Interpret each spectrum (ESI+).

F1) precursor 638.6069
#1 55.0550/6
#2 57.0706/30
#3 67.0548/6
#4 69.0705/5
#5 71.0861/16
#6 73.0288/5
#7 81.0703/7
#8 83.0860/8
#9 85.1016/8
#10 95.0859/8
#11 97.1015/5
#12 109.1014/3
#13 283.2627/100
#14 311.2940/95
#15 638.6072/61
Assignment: Ion formula C40H80NO4+; adduct and structure open. Observed at 9.7 min.

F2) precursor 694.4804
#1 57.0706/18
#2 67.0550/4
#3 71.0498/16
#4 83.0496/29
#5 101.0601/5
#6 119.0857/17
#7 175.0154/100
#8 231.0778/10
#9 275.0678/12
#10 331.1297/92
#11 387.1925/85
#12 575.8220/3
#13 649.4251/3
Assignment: By mass alone: 119.0857 C9H11+, 83.0496 C5H7O+, 71.0498 C4H7O+, 57.0706 C4H9+. Observed at 9.7 min.

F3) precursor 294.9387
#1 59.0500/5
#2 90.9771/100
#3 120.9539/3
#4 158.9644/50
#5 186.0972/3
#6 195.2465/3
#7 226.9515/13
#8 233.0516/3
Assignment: Reads as inorganic or metal-containing ion. Observed at 10.2 min.

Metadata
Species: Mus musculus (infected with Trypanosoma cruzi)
MS platform: Q Exactive
Extract: methanol (100%)
Material: blood plasma
Run type: standard
Method: polar C18, positive mode, Q Exactive
Title: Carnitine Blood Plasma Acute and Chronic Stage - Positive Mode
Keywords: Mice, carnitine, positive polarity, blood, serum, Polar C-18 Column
